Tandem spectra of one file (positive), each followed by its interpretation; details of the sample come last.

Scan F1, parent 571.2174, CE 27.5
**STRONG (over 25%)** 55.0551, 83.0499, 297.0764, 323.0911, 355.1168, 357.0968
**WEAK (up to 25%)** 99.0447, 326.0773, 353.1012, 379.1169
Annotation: Tentative composition C30H35O11+. Confidence 0.84.
Peaks: 55.0551 C4H7+; 83.0499 C5H7O+; 99.0447 C5H7O2+; 297.0764 C17H13O5+; 323.0911 C19H15O5+; 357.0968 C19H17O7+

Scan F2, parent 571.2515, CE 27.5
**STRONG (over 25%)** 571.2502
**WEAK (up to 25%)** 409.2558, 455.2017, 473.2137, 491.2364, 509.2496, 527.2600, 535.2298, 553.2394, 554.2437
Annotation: Tentative composition C29H40NaO10+.

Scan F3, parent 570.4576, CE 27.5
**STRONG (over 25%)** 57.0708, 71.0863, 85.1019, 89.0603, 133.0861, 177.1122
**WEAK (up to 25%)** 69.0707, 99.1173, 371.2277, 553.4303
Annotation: Tentatively CCCCCCCCCCCCCOCCOCCOCCOCCOCCOCCOCCOCCO or a related isomer (C29H60O9, [M+NH4]+). Confidence 0.52.
Ranked candidates for C29H60O9 [M+NH4]+: CCCCCCCCCCCCCOCCOCCOCCOCCOCCOCCOCCOCCO 0.41; CC(C)CCCCCCCCCCOCCOCCOCCOCCOCCOCCOCCOCCO 0.10; not listed 0.49
Peaks: 57.0708 C4H9+; 69.0707 C5H9+; 71.0863 C5H11+; 85.1019 C6H13+; 89.0603 C4H9O2+; 99.1173 C7H15+; 133.0861 C6H13O3+; 177.1122 C8H17O4+; 371.2277 C16H35O9+; 553.4303 C29H61O9+ (loss of NH3)

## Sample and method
Species named by the depositors: Schisandra chinensis
Instrument: Q Exactive
Title: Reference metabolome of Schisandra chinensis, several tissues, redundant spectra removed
